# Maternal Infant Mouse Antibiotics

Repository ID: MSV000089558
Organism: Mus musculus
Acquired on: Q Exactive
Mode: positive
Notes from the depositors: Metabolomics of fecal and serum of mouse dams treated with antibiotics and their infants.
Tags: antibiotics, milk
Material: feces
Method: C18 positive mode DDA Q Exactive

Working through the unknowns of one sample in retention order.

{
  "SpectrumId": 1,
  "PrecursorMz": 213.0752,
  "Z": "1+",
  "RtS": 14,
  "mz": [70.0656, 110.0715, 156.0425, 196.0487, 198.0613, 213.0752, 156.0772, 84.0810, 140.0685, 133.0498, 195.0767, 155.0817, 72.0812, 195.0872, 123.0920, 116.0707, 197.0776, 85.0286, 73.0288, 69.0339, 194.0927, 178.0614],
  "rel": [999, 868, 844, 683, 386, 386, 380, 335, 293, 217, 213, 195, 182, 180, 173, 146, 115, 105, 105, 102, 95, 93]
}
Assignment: Tentatively Arginine, NC(N)=NCCCC(N)C(=O)O (C6H14N4O2, [M+K]+). This ion alone may not settle the call. Estimated probability 0.66.
Peak formulas, by exact mass: 213.0752 precursor; 196.0487 C6H11KN3O2+ (NH3 lost); 156.0772 C6H10N3O2+ (H4KN lost); 156.0425 C5H11KNO2+ (CH3N3 lost); 116.0707 C5H10NO2+ (CH4KN3 lost); 110.0715 C5H8N3+; 85.0286 C4H5O2+; 84.0810 C5H10N+; 73.0288 C3H5O2+; 72.0812 C4H10N+; 70.0656 C4H8N+; 69.0339 C4H5O+

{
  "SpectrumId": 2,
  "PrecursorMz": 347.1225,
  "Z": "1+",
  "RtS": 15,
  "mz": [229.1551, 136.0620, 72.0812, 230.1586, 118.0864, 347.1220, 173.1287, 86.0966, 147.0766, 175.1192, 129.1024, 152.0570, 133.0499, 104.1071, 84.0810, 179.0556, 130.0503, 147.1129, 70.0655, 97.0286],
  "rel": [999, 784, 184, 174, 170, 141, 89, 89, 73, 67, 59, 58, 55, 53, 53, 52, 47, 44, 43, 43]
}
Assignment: Fragments with one fitting formula: 173.1287 C8H17N2O2+, 147.0766 C5H11N2O3+, 136.0620 C5H6N5+, 133.0499 C5H9O4+, 129.1024 C6H13N2O+, 118.0864 C5H12NO2+, 104.1071 C5H14NO+, 86.0966 C5H12N+, 84.0810 C5H10N+, 72.0812 C4H10N+. Possible markers: 136.0620 (protonated adenine).

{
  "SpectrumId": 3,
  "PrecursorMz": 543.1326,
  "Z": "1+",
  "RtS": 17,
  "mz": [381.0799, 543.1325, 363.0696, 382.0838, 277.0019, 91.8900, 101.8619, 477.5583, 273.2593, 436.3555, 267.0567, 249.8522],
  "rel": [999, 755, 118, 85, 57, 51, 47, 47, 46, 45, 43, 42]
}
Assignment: Ion formula probably C21H28NaO15+. A better scan would help confirm this. Estimated probability 0.81.
Peak formulas, by exact mass: 543.1325 precursor; 381.0799 C15H18NaO10+; 363.0696 C15H16NaO9+

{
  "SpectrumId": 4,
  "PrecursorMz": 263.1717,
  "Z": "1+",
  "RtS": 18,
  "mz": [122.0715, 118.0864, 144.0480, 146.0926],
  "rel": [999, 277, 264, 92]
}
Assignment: Ion formula probably C10H23N4O4+. This ion alone may not settle the call. Estimated probability 0.75.
Peak formulas, by exact mass: 146.0926 C5H12N3O2+; 122.0715 C6H8N3+; 118.0864 C5H12NO2+

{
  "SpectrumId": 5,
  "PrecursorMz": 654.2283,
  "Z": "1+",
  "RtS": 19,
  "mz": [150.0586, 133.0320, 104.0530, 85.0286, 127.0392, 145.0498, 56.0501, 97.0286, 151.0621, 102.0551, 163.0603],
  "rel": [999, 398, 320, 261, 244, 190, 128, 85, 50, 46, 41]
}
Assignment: Fragments with one fitting formula: 145.0498 C6H9O4+, 127.0392 C6H7O3+, 97.0286 C5H5O2+, 85.0286 C4H5O2+. Candidate ion formulas, none certain: C36H36N3O7S+ 0.17.

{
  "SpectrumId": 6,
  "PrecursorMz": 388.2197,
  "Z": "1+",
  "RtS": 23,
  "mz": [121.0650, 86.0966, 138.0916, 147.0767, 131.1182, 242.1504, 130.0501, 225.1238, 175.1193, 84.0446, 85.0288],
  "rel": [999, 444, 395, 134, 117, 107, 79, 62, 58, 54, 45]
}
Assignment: [M+H]+ of C16H29N5O6; a weak lead is Gln-Leu-Gln, CC(C)CC(NC(=O)C(N)CCC(N)=O)C(=O)NC(CCC(N)=O)C(=O)O or something close to it. Likely class: Polypeptides. A better scan would help confirm this. Estimated probability 0.50.
Peak formulas, by exact mass: 242.1504 C11H20N3O3+; 225.1238 C11H17N2O3+; 175.1193 C6H15N4O2+; 147.0767 C5H11N2O3+; 138.0916 C8H12NO+; 131.1182 C6H15N2O+; 130.0501 C5H8NO3+; 121.0650 C8H9O+; 86.0966 C5H12N+; 85.0288 C4H5O2+; 84.0446 C4H6NO+
Chance of each structure for C16H29N5O6 [M+H]+: Gln-Leu-Gln, CC(C)CC(NC(=O)C(N)CCC(N)=O)C(=O)NC(CCC(N)=O)C(=O)O, p=12%; other, p=88%

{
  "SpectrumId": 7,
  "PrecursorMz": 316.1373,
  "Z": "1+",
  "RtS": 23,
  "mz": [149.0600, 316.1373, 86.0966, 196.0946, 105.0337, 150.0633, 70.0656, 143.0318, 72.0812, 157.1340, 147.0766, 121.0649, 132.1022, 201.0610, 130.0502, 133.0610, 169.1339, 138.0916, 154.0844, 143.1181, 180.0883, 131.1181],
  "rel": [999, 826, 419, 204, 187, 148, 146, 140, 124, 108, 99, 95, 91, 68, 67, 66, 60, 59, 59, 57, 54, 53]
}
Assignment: [M+Na]+ of C12H23NO7; a weak lead is CC(C)CC(NC(C=O)C(O)C(O)C(O)CO)C(=O)O or something close to it. A better scan would help confirm this. Estimated probability 0.66.
Peak formulas, by exact mass: 316.1373 precursor; 196.0946 C8H15NNaO3+; 154.0844 C6H13NNaO2+; 149.0600 C9H9O2+; 143.0318 C4H8NaO4+; 138.0916 C8H12NO+; 132.1022 C6H14NO2+; 130.0502 C5H8NO3+; 121.0649 C8H9O+; 105.0337 C7H5O+; 86.0966 C5H12N+; 72.0812 C4H10N+; 70.0656 C4H8N+
Chance of each structure for C12H23NO7 [M+Na]+: CC(C)CC(NC(C=O)C(O)C(O)C(O)CO)C(=O)O, p=19%; CCC(C)C(NC(C=O)C(O)C(O)C(O)CO)C(=O)O (in silico), p=4%; other, p=77%

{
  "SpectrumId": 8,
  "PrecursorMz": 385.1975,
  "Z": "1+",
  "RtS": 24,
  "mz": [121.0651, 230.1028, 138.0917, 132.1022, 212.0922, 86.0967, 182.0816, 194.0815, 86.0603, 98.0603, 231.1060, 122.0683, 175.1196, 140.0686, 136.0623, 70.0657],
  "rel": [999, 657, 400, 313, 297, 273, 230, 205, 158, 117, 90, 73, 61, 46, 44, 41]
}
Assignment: Ion formula probably C18H29N2O7+. Estimated probability 0.53.
Peak formulas, by exact mass: 230.1028 C10H16NO5+; 212.0922 C10H14NO4+; 194.0815 C10H12NO3+; 182.0816 C9H12NO3+; 138.0917 C8H12NO+; 132.1022 C6H14NO2+; 121.0651 C8H9O+; 98.0603 C5H8NO+; 86.0967 C5H12N+; 86.0603 C4H8NO+; 70.0657 C4H8N+
Chance of each structure for C18H28N2O7 [M+H]+: NCCc1ccc(OC(=O)CCCNCC(=O)C(O)C(O)C(O)CO)cc1 (in silico), p=9%; O=C(CCCNCC1(O)OC(CO)C(O)C1O)NCCc1ccc(O)cc1 (in silico), p=3%; other, p=88%

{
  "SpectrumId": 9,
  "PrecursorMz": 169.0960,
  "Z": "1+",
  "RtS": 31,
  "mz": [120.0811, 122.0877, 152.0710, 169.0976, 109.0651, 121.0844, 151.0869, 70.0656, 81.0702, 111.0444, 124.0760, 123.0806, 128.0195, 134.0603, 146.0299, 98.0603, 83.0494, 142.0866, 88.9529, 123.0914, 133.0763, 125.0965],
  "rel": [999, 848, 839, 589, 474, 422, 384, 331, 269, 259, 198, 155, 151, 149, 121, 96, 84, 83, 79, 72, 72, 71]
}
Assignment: Ion formula C8H13N2O2+; adduct and structure open. Estimated probability 0.92.
Peak formulas, by exact mass: 169.0976 precursor; 152.0710 C8H10NO2+ (NH3 lost); 151.0869 C8H11N2O+ (H2O lost); 142.0866 C7H12NO2+ (HCN lost); 134.0603 C8H8NO+ (H2O + NH3 lost); 133.0763 C8H9N2+ (2 H2O lost); 124.0760 C7H10NO+ (CH3NO lost); 111.0444 C6H7O2+ (C2H6N2 lost); 109.0651 C7H9O+ (CH4N2O lost); 98.0603 C5H8NO+ (C3H5NO lost); 83.0494 C5H7O+ (C3H6N2O lost); 81.0702 C6H9+ (C2H4N2O2 lost); 70.0656 C4H8N+ (C4H5NO2 lost)

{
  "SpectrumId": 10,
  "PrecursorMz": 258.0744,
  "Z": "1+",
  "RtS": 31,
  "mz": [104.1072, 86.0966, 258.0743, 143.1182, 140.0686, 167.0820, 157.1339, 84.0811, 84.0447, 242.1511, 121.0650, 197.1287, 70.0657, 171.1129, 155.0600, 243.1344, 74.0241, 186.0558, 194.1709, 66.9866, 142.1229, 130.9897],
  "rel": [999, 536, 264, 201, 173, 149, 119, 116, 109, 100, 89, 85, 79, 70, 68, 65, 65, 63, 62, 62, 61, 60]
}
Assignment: Tentatively pantothenic acid, CC(C)(CO)C(O)C(=O)NCCC(=O)O (C9H17NO5, [M+K]+). This ion alone may not settle the call. Estimated probability 0.50.
Peak formulas, by exact mass: 258.0743 precursor; 130.9897 C6H4KO+; 121.0650 C8H9O+; 104.1072 C5H14NO+; 86.0966 C5H12N+; 84.0811 C5H10N+; 84.0447 C4H6NO+; 74.0241 C2H4NO2+; 70.0657 C4H8N+

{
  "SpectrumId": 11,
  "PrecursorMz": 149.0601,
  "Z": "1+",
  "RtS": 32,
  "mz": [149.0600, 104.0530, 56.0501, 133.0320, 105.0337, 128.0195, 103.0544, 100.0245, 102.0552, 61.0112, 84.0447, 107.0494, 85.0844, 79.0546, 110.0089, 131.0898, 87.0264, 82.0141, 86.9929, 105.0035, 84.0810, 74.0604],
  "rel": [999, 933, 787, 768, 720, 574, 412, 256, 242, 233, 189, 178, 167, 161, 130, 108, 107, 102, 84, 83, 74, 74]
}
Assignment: Ion formula probably C9H9O2+. Much of the strong signal is not assigned to this ion.

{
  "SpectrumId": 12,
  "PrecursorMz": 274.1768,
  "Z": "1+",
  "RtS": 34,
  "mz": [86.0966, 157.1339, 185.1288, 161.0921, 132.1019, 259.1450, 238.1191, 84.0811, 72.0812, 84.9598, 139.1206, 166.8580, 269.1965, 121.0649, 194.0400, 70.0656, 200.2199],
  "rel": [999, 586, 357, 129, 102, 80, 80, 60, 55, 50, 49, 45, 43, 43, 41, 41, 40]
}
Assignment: Likely formula C12H23N3O4 ([M+H]+, ion C12H24N3O4+). Likely class: Polypeptides. Estimated probability 0.95.
Peak formulas, by exact mass: 185.1288 C9H17N2O2+ (C3H7NO2 lost); 161.0921 C6H13N2O3+; 157.1339 C8H17N2O+; 132.1019 C6H14NO2+; 121.0649 C8H9O+; 86.0966 C5H12N+; 84.0811 C5H10N+; 72.0812 C4H10N+; 70.0656 C4H8N+
Chance of each structure for C12H23N3O4 [M+H]+: Ile-Ala-Ala, CCC(C)C(N)C(=O)NC(C)C(=O)NC(C)C(=O)O, p=13%; Leu-Ala-Ala, CC(C)CC(N)C(=O)NC(C)C(=O)NC(C)C(=O)O, p=7%; Ala-Ile-Ala, CCC(C)C(NC(=O)C(C)N)C(=O)NC(C)C(=O)O, p=5%; Ala-Leu-Ala, CC(C)CC(NC(=O)C(C)N)C(=O)NC(C)C(=O)O, p=3%; other, p=72%

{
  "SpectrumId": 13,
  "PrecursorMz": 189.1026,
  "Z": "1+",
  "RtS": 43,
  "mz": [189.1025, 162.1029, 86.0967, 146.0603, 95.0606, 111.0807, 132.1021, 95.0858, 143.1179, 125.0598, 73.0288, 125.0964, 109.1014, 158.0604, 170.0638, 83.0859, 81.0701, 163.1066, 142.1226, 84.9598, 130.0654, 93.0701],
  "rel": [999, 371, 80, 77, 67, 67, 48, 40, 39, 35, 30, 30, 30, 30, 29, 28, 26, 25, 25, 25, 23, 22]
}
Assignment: Ion formula probably C11H13N2O+. The call may need more than this one scan.

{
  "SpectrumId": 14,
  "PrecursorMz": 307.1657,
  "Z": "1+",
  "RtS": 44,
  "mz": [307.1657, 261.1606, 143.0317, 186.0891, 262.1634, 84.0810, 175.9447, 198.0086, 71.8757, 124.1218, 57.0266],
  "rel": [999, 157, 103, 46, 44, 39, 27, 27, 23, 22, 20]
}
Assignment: Ion formula probably C16H23N2O4+.

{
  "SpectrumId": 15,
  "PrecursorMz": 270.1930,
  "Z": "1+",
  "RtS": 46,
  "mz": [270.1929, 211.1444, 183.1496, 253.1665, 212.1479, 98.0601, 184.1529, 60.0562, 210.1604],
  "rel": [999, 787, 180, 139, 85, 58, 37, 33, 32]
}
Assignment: [M+H]+ of C12H23N5O2; a weak lead is cyclo(L-Leu-Arg), CC(C)CC1NC(=O)C(CCCNC(=N)N)NC1=O or something close to it. Likely class: Carboxylic acids and derivatives. Estimated probability 0.51.
Peak formulas, by exact mass: 270.1929 precursor; 253.1665 C12H21N4O2+ (NH3 lost); 211.1444 C11H19N2O2+ (CH5N3 lost); 210.1604 C11H20N3O+ (CH4N2O lost); 183.1496 C10H19N2O+ (C2H5N3O lost); 98.0601 C5H8NO+
Chance of each structure for C12H23N5O2 [M+H]+: cyclo(L-Leu-Arg), CC(C)CC1NC(=O)C(CCCNC(=N)N)NC1=O, p=36%; CCC(C)C1NC(=O)C(CCCNC(=N)N)NC1=O (in silico), p=8%; other, p=56%

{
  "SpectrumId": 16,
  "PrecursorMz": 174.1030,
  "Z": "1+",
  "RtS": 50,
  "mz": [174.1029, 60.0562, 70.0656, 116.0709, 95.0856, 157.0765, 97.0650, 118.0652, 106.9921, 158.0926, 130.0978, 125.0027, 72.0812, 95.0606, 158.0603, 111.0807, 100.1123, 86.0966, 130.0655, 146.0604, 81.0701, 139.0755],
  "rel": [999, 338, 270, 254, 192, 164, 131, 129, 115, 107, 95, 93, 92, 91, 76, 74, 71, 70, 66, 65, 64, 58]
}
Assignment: Ion formula probably C10H12N3+.

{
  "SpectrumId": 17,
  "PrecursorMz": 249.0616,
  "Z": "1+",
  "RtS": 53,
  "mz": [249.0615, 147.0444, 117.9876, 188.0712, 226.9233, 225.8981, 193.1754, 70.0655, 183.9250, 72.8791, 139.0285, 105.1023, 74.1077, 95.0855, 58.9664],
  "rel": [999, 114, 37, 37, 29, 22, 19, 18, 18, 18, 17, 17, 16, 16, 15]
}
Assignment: Fragments with one fitting formula: 105.1023 C4H13N2O+, 95.0855 C7H11+, 70.0655 C4H8N+. Possible markers: 70.0655 (proline immonium).

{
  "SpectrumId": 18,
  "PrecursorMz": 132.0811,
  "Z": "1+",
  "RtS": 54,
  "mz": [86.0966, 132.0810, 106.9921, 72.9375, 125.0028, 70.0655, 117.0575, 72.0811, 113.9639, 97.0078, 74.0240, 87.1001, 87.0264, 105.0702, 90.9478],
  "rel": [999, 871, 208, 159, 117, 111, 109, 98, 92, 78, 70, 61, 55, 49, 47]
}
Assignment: Ion formula C9H10N+; adduct and structure open. Possibly formed in the source. Much of the strong signal is not assigned to this ion.

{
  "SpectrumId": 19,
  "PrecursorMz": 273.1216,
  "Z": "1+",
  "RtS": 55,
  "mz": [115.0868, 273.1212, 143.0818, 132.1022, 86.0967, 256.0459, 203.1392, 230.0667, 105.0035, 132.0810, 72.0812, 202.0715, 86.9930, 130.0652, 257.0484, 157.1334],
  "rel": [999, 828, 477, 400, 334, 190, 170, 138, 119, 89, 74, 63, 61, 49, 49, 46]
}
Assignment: Ion formula probably C13H18N2NaO3+. A better scan would help confirm this. Estimated probability 0.69.
Peak formulas, by exact mass: 273.1212 precursor; 230.0667 C10H11N2NaO3+•; 143.0818 C6H11N2O2+; 132.1022 C6H14NO2+; 132.0810 C9H10N+; 130.0652 C9H8N+; 115.0868 C5H11N2O+; 86.0967 C5H12N+; 72.0812 C4H10N+

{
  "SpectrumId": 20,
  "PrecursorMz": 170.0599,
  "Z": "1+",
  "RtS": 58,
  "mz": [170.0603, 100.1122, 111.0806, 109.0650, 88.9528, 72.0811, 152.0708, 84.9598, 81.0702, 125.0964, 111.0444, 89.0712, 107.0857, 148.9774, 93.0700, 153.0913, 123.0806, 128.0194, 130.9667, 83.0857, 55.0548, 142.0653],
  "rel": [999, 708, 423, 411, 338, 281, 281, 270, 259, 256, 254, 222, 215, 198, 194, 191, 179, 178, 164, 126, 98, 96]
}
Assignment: Ion formula probably C11H8NO+. This ion alone may not settle the call. Much of the strong signal is not assigned to this ion.

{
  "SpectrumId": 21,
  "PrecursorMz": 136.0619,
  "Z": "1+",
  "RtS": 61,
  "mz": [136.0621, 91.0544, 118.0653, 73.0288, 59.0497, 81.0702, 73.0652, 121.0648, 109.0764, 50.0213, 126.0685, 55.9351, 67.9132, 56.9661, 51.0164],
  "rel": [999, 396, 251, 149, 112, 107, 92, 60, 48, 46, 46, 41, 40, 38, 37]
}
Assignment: Ion formula probably C5H6N5+.

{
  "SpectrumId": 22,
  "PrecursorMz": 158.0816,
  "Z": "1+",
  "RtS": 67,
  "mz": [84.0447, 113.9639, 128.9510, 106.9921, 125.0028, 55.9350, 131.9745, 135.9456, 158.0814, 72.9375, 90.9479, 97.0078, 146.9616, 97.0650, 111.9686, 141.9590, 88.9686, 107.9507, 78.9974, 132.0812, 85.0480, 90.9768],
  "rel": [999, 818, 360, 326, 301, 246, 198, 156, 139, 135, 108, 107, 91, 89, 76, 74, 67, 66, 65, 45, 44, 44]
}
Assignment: Likely formula C7H11NO3 ([M+H]+, ion C7H12NO3+). Much of the strong signal is not assigned to this ion.
